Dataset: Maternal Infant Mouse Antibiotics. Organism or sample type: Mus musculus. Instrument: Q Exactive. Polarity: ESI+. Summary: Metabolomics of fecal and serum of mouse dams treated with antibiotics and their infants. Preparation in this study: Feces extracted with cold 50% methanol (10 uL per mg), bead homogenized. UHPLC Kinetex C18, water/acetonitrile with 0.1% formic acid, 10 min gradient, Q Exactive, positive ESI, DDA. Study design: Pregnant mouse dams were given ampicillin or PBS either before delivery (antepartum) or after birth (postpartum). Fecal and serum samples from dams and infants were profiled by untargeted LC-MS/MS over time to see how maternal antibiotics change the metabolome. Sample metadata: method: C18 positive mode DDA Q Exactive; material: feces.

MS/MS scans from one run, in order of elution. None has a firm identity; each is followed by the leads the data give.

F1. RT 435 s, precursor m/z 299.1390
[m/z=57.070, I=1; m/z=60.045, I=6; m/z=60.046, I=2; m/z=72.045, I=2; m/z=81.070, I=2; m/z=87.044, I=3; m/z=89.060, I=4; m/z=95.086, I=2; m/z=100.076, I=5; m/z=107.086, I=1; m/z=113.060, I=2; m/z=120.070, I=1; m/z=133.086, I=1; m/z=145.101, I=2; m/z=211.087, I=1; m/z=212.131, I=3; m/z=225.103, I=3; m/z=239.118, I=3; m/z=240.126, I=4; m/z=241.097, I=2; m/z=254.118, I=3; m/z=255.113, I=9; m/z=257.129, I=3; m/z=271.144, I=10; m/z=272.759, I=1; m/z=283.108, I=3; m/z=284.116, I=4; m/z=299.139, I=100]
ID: Ion formula probably C17H19N2O3+.
Assigned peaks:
- 57.070: C4H9+
- 60.045: C2H6NO+
- 72.045: C3H6NO+
- 81.070: C6H9+
- 87.044: C4H7O2+
- 95.086: C7H11+
- 100.076: C5H10NO+
- 107.086: C8H11+
- 113.060: C6H9O2+
- 145.101: C11H13+
- 211.087: C13H11N2O+
- 212.131: C14H16N2+•
- 225.103: C14H13N2O+
- 239.118: C15H15N2O+
- 240.126: C15H16N2O+•
- 241.097: C14H13N2O2+
- 254.118: C16H16NO2+
- 255.113: C15H15N2O2+
- 257.129: C15H17N2O2+
- 271.144: C16H19N2O2+
- 283.108: C16H15N2O3+
- 284.116: C16H16N2O3+•
- 299.139: precursor

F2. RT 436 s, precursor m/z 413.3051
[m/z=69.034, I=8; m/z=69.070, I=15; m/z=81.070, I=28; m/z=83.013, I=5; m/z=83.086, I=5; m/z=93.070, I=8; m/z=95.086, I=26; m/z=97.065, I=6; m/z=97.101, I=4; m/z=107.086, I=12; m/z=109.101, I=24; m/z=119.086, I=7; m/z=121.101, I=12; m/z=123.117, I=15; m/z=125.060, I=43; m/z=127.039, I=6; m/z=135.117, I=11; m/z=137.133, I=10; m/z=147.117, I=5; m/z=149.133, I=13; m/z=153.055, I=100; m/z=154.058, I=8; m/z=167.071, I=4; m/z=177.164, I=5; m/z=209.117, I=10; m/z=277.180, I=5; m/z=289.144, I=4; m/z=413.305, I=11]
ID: C27H41O3+; most likely C27H40O3 as [M+H]+. No structure assigned. Likely class: Prenol lipids.
Assigned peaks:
- 69.034: C4H5O+
- 69.070: C5H9+
- 81.070: C6H9+
- 83.013: C4H3O2+
- 83.086: C6H11+
- 93.070: C7H9+
- 95.086: C7H11+
- 97.065: C6H9O+
- 97.101: C7H13+
- 107.086: C8H11+
- 109.101: C8H13+
- 119.086: C9H11+
- 123.117: C9H15+
- 125.060: C7H9O2+
- 127.039: C6H7O3+
- 135.117: C10H15+
- 137.133: C10H17+
- 147.117: C11H15+
- 149.133: C11H17+
- 153.055: C8H9O3+
- 167.071: C9H11O3+
- 177.164: C13H21+
- 209.117: C12H17O3+
- 277.180: C17H25O3+
- 413.305: precursor

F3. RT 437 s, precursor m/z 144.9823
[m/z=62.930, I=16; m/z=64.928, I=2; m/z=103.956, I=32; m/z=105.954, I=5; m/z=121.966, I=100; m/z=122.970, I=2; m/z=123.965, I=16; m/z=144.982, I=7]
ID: Reads as inorganic or metal-containing ion.

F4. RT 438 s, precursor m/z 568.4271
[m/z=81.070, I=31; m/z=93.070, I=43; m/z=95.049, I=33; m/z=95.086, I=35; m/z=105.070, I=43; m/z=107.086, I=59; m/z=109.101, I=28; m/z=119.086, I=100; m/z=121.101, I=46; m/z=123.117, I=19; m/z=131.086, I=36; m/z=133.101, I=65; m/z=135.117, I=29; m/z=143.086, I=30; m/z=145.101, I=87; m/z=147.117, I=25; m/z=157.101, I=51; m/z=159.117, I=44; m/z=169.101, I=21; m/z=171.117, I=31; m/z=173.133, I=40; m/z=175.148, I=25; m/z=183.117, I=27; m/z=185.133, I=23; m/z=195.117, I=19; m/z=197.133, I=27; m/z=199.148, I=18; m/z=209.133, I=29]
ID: By mass alone: 173.133 C13H17+, 171.117 C13H15+, 169.101 C13H13+, 159.117 C12H15+, 157.101 C12H13+, 147.117 C11H15+, 145.101 C11H13+, 143.086 C11H11+, 135.117 C10H15+, 133.101 C10H13+, 131.086 C10H11+, 123.117 C9H15+, 119.086 C9H11+, 109.101 C8H13+, 107.086 C8H11+, 105.070 C8H9+, 95.086 C7H11+, 95.049 C6H7O+, 93.070 C7H9+, 81.070 C6H9+. Formula candidates: C38H54N3O+ (100% of fragment height). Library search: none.

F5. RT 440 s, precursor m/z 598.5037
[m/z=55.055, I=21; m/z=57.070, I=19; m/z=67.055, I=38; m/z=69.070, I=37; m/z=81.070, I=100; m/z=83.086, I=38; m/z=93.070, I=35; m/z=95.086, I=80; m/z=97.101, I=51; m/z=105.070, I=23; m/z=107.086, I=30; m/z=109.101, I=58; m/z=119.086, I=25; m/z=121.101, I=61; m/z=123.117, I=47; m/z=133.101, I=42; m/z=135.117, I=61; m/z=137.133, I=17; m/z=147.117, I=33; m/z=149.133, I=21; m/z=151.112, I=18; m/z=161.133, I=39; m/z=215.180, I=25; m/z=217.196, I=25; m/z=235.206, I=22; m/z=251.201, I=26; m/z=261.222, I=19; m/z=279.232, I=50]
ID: C35H68NO6+; most likely C35H64O6 as [M+NH4]+. No structure assigned.
Assigned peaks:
- 55.055: C4H7+
- 57.070: C4H9+
- 67.055: C5H7+
- 69.070: C5H9+
- 81.070: C6H9+
- 83.086: C6H11+
- 93.070: C7H9+
- 95.086: C7H11+
- 97.101: C7H13+
- 105.070: C8H9+
- 107.086: C8H11+
- 109.101: C8H13+
- 119.086: C9H11+
- 123.117: C9H15+
- 133.101: C10H13+
- 135.117: C10H15+
- 137.133: C10H17+
- 147.117: C11H15+
- 149.133: C11H17+
- 151.112: C10H15O+
- 161.133: C12H17+
- 215.180: C16H23+
- 217.196: C16H25+
- 235.206: C16H27O+
- 251.201: C16H27O2+
- 261.222: C18H29O+
- 279.232: C18H31O2+

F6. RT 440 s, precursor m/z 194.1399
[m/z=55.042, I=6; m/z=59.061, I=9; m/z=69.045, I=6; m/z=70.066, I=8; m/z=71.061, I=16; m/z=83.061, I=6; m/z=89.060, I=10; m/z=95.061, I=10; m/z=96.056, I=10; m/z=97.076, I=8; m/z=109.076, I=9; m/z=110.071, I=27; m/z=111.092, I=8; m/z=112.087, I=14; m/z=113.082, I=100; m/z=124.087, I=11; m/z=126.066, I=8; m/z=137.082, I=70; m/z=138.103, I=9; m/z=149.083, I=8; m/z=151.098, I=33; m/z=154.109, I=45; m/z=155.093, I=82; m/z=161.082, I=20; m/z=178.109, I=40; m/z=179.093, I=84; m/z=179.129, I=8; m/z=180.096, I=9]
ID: Ion formula probably C9H16N5+. Another ion of the same compound would help confirm this.
Assigned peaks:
- 59.061: C2H7N2+
- 69.045: C3H5N2+
- 70.066: C4H8N+
- 71.061: C3H7N2+
- 83.061: C4H7N2+
- 95.061: C5H7N2+
- 96.056: C4H6N3+
- 97.076: C5H9N2+
- 109.076: C6H9N2+
- 110.071: C5H8N3+
- 111.092: C6H11N2+
- 112.087: C5H10N3+
- 113.082: C4H9N4+
- 124.087: C6H10N3+
- 137.082: C6H9N4+
- 138.103: C7H12N3+
- 149.083: C7H9N4+
- 151.098: C7H11N4+
- 154.109: C6H12N5+
- 178.109: C8H12N5+

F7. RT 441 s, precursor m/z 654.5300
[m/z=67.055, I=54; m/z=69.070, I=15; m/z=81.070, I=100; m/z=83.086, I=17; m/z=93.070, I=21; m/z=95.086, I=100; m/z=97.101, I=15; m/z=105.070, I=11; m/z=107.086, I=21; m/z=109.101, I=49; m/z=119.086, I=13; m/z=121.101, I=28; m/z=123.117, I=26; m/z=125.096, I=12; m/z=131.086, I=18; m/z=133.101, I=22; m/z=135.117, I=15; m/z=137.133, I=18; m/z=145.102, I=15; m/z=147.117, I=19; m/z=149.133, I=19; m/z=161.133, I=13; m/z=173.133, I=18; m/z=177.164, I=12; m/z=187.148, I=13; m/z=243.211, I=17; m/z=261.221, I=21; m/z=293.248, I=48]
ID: C38H72NO7+; most likely C38H68O7 as [M+NH4]+. No structure assigned.
Assigned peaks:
- 67.055: C5H7+
- 69.070: C5H9+
- 81.070: C6H9+
- 83.086: C6H11+
- 93.070: C7H9+
- 95.086: C7H11+
- 97.101: C7H13+
- 105.070: C8H9+
- 107.086: C8H11+
- 109.101: C8H13+
- 119.086: C9H11+
- 123.117: C9H15+
- 125.096: C8H13O+
- 131.086: C10H11+
- 133.101: C10H13+
- 135.117: C10H15+
- 137.133: C10H17+
- 145.102: C11H13+
- 147.117: C11H15+
- 149.133: C11H17+
- 161.133: C12H17+
- 173.133: C13H17+
- 177.164: C13H21+
- 187.148: C14H19+
- 243.211: C18H27+
- 261.221: C18H29O+
- 293.248: C19H33O2+

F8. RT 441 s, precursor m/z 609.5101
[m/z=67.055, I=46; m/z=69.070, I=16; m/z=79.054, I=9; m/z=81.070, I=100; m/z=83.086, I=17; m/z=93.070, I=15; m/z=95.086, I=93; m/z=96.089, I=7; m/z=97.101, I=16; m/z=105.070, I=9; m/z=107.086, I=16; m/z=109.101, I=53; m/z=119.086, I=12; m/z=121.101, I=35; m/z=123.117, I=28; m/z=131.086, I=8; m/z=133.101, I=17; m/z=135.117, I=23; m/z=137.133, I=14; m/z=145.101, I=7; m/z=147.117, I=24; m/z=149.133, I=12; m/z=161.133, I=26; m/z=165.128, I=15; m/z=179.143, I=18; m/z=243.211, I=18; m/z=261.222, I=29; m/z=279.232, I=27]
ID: Ion formula probably C37H69O6+.
Assigned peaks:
- 67.055: C5H7+
- 69.070: C5H9+
- 79.054: C6H7+
- 81.070: C6H9+
- 83.086: C6H11+
- 93.070: C7H9+
- 95.086: C7H11+
- 97.101: C7H13+
- 105.070: C8H9+
- 107.086: C8H11+
- 109.101: C8H13+
- 119.086: C9H11+
- 123.117: C9H15+
- 131.086: C10H11+
- 133.101: C10H13+
- 135.117: C10H15+
- 137.133: C10H17+
- 145.101: C11H13+
- 147.117: C11H15+
- 149.133: C11H17+
- 161.133: C12H17+
- 165.128: C11H17O+
- 179.143: C12H19O+
- 243.211: C18H27+
- 261.222: C18H29O+
- 279.232: C18H31O2+

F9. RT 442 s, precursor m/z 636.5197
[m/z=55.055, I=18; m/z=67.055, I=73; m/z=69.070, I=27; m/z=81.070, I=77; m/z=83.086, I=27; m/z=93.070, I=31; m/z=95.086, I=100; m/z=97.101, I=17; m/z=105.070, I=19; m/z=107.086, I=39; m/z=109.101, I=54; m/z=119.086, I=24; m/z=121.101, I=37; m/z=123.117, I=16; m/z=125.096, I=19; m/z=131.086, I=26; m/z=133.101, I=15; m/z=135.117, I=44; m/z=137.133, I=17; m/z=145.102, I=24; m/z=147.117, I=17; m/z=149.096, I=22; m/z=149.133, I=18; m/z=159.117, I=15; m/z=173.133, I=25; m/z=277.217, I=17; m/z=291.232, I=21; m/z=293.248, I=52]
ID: C38H70NO6+; most likely C38H66O6 as [M+NH4]+. No structure assigned. This scan alone may not settle the call.
Assigned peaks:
- 55.055: C4H7+
- 67.055: C5H7+
- 69.070: C5H9+
- 81.070: C6H9+
- 83.086: C6H11+
- 93.070: C7H9+
- 95.086: C7H11+
- 97.101: C7H13+
- 105.070: C8H9+
- 107.086: C8H11+
- 109.101: C8H13+
- 119.086: C9H11+
- 123.117: C9H15+
- 125.096: C8H13O+
- 131.086: C10H11+
- 133.101: C10H13+
- 135.117: C10H15+
- 137.133: C10H17+
- 145.102: C11H13+
- 147.117: C11H15+
- 149.096: C10H13O+
- 149.133: C11H17+
- 159.117: C12H15+
- 173.133: C13H17+
- 277.217: C18H29O2+
- 291.232: C19H31O2+
- 293.248: C19H33O2+

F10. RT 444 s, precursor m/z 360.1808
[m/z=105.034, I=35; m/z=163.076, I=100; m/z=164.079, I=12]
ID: [M+NH4]+ of C20H22O5; best candidate, uncertain: Di(propylene glycol) dibenzoate, CC(COCC(C)OC(=O)c1ccccc1)OC(=O)c1ccccc1. Likely class: Benzene and substituted derivatives.
Assigned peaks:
- 105.034: C7H5O+
- 163.076: C10H11O2+
Ranked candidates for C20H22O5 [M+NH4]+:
- Di(propylene glycol) dibenzoate, CC(COCC(C)OC(=O)c1ccccc1)OC(=O)c1ccccc1, p=0.63
- 2-(2-benzoyloxypropoxy)propyl benzoate, CC(COC(=O)c1ccccc1)OCC(C)OC(=O)c1ccccc1, p=0.14
- 2-(1-benzoyloxypropan-2-yloxy)propyl benzoate, CC(COC(=O)c1ccccc1)OC(C)COC(=O)c1ccccc1, p=0.06
- 3-(3-benzoyloxypropoxy)propyl benzoate, O=C(OCCCOCCCOC(=O)c1ccccc1)c1ccccc1, p=0.04
- something else, p=0.13

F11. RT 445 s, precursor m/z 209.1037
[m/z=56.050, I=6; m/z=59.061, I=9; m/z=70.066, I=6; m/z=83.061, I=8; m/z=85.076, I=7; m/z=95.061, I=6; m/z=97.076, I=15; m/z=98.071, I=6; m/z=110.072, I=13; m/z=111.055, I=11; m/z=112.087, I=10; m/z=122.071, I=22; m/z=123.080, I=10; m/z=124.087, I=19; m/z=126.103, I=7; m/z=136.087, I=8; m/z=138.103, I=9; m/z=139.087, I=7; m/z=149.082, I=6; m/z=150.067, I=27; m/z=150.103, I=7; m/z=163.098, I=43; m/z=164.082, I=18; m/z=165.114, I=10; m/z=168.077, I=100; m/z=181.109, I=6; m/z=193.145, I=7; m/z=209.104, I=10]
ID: Ion formula probably C9H13N4O2+.
Assigned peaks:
- 56.050: C3H6N+
- 59.061: C2H7N2+
- 70.066: C4H8N+
- 83.061: C4H7N2+
- 85.076: C4H9N2+
- 95.061: C5H7N2+
- 97.076: C5H9N2+
- 98.071: C4H8N3+
- 110.072: C5H8N3+
- 111.055: C5H7N2O+
- 112.087: C5H10N3+
- 122.071: C6H8N3+
- 124.087: C6H10N3+
- 126.103: C6H12N3+
- 136.087: C7H10N3+
- 138.103: C7H12N3+
- 139.087: C7H11N2O+
- 149.082: C7H9N4+
- 150.067: C7H8N3O+
- 150.103: C8H12N3+
- 163.098: C8H11N4+
- 164.082: C8H10N3O+
- 165.114: C8H13N4+
- 168.077: C7H10N3O2+
- 181.109: C8H13N4O+
- 209.104: precursor

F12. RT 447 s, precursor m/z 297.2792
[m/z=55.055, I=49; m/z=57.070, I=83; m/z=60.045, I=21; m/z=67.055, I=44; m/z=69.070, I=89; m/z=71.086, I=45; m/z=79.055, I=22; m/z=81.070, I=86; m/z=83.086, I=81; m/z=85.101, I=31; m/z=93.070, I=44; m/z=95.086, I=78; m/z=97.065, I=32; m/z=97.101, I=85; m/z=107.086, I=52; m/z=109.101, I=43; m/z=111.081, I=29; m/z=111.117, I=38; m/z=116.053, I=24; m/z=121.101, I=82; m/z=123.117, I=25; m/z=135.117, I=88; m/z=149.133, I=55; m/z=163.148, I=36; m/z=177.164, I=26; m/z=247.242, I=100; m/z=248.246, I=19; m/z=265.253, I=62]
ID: A weak lead: FA 18:1 methyl ester, C19H36O2, [M+H]+.
Assigned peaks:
- 55.055: C4H7+
- 57.070: C4H9+
- 67.055: C5H7+
- 69.070: C5H9+
- 71.086: C5H11+
- 79.055: C6H7+
- 81.070: C6H9+
- 83.086: C6H11+
- 85.101: C6H13+
- 93.070: C7H9+
- 95.086: C7H11+
- 97.065: C6H9O+
- 97.101: C7H13+
- 107.086: C8H11+
- 109.101: C8H13+
- 111.081: C7H11O+
- 111.117: C8H15+
- 123.117: C9H15+
- 135.117: C10H15+
- 149.133: C11H17+
- 163.148: C12H19+
- 247.242: C18H31+
- 265.253: C18H33O+

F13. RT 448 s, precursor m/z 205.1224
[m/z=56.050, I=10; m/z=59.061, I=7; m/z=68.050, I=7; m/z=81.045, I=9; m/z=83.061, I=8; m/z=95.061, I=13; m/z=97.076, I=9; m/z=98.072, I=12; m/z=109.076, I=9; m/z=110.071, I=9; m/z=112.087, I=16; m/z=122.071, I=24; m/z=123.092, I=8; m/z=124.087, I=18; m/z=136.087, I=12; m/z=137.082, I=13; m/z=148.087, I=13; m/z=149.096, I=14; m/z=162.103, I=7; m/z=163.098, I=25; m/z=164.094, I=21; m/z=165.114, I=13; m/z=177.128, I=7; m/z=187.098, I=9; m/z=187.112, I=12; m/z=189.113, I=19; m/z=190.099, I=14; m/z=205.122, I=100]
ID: Ion formula probably C13H17O2+. This spectrum alone may not be enough to confirm it.

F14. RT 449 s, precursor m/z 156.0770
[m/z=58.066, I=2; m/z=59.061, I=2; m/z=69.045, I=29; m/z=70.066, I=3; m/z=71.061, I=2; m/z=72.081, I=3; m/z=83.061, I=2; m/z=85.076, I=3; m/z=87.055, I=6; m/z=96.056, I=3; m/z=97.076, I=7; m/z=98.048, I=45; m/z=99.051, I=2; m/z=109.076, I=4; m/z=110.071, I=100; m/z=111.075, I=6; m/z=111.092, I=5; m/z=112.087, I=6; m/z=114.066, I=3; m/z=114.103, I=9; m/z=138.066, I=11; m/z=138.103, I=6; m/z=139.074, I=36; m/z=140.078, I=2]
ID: [M+H]+ of C6H9N3O2, probably histidine, NC(Cc1c[nH]cn1)C(=O)O.
Assigned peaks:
- 69.045: C3H5N2+
- 87.055: C3H7N2O+
- 97.076: C5H9N2+
- 110.071: C5H8N3+ histidine immonium
- 112.087: C5H10N3+
- 138.066: C6H8N3O+
- 139.074: C6H9N3O+•
Ranked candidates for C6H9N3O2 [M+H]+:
- histidine, NC(Cc1c[nH]cn1)C(=O)O, p=0.77
- something else, p=0.23

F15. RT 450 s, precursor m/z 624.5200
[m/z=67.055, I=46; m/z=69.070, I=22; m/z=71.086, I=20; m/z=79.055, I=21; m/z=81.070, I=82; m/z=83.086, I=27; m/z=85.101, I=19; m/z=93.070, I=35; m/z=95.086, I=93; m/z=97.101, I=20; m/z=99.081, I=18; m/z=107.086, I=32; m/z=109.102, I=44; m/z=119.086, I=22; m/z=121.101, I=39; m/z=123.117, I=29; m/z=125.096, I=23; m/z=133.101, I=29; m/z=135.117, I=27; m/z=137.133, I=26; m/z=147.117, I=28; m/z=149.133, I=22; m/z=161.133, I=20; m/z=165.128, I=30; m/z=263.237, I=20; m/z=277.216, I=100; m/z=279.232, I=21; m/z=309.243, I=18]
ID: C37H70NO6+; most likely C37H66O6 as [M+NH4]+. No structure assigned.
Assigned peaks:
- 67.055: C5H7+
- 69.070: C5H9+
- 71.086: C5H11+
- 79.055: C6H7+
- 81.070: C6H9+
- 83.086: C6H11+
- 85.101: C6H13+
- 93.070: C7H9+
- 95.086: C7H11+
- 97.101: C7H13+
- 99.081: C6H11O+
- 107.086: C8H11+
- 109.102: C8H13+
- 119.086: C9H11+
- 123.117: C9H15+
- 125.096: C8H13O+
- 133.101: C10H13+
- 135.117: C10H15+
- 137.133: C10H17+
- 147.117: C11H15+
- 149.133: C11H17+
- 161.133: C12H17+
- 165.128: C11H17O+
- 263.237: C18H31O+
- 277.216: C18H29O2+
- 279.232: C18H31O2+
- 309.243: C19H33O3+

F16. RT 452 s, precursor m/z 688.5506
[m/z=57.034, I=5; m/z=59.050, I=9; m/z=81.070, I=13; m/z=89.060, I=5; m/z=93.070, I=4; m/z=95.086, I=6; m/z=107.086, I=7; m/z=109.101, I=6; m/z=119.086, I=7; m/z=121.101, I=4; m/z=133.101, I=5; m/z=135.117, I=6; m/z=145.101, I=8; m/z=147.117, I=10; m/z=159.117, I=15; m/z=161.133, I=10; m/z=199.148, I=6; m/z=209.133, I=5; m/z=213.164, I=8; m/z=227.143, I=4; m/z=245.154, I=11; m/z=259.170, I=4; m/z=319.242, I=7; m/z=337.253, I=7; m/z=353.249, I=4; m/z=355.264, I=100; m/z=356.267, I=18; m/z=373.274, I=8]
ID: Tentatively cholic acid-C18:2, CCCCCC=CCC=CCCCCCCCC(=O)OC1CCC2(C)C(C1)CC(O)C1C2CC(O)C2(C)C(C(C)CCC(=O)O)CCC12 or a related isomer (C42H70O6, [M+NH4]+).
Assigned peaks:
- 57.034: C3H5O+
- 59.050: C3H7O+
- 81.070: C6H9+
- 95.086: C7H11+
- 107.086: C8H11+
- 109.101: C8H13+
- 119.086: C9H11+
- 133.101: C10H13+
- 135.117: C10H15+
- 145.101: C11H13+
- 147.117: C11H15+
- 159.117: C12H15+
- 161.133: C12H17+
- 199.148: C15H19+
- 209.133: C16H17+
- 213.164: C16H21+
- 227.143: C16H19O+
- 245.154: C16H21O2+
- 319.242: C24H31+
- 337.253: C24H33O+
- 353.249: C24H33O2+
- 355.264: C24H35O2+
- 373.274: C24H37O3+
Ranked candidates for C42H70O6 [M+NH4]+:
- cholic acid-C18:2, CCCCCC=CCC=CCCCCCCCC(=O)OC1CCC2(C)C(C1)CC(O)C1C2CC(O)C2(C)C(C(C)CCC(=O)O)CCC12, p=0.68
- something else, p=0.32

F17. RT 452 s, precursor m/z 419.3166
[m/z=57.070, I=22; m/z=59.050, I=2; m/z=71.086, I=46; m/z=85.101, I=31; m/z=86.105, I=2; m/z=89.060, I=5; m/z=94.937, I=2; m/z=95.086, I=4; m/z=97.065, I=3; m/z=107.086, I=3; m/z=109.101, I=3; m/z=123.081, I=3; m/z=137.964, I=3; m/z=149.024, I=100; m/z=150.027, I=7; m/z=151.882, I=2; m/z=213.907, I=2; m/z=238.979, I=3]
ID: Formula candidates: C26H43O4+ (76% of fragment height). Under C26H43O4+: assigned ions: 149.024 C8H5O3+, 85.101 C6H13+, 71.086 C5H11+, 57.070 C4H9+. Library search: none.

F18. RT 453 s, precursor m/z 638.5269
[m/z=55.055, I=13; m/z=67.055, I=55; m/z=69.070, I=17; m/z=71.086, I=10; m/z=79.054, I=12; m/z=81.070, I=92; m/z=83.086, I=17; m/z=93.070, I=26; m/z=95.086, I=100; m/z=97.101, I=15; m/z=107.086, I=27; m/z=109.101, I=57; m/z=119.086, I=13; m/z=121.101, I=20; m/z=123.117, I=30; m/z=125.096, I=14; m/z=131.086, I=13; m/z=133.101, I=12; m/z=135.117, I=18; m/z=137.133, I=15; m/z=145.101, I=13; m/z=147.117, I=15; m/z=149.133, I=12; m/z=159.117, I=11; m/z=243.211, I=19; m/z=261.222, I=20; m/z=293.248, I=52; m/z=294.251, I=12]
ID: C38H70NO6+; most likely C38H66O6 as [M+NH4]+. No structure assigned. The selected precursor is its M+2 isotope peak.

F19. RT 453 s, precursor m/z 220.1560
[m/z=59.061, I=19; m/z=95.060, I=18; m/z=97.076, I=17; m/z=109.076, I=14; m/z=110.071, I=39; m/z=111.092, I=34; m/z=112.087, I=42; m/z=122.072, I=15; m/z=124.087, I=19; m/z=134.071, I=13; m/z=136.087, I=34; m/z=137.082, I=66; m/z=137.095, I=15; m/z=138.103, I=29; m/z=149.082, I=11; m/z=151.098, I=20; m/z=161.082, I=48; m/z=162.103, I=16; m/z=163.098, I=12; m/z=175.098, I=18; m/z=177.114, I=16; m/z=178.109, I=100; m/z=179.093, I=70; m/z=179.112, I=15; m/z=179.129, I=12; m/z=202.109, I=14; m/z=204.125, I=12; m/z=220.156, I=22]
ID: Ion formula probably C11H18N5+.
Assigned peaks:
- 59.061: C2H7N2+
- 95.060: C5H7N2+
- 97.076: C5H9N2+
- 109.076: C6H9N2+
- 110.071: C5H8N3+
- 111.092: C6H11N2+
- 112.087: C5H10N3+
- 122.072: C6H8N3+
- 124.087: C6H10N3+
- 134.071: C7H8N3+
- 136.087: C7H10N3+
- 137.082: C6H9N4+
- 137.095: C7H11N3+•
- 138.103: C7H12N3+
- 149.082: C7H9N4+
- 151.098: C7H11N4+
- 161.082: C8H9N4+
- 162.103: C9H12N3+
- 163.098: C8H11N4+
- 175.098: C9H11N4+
- 178.109: C8H12N5+
- 179.129: C9H15N4+
- 204.125: C10H14N5+
- 220.156: precursor
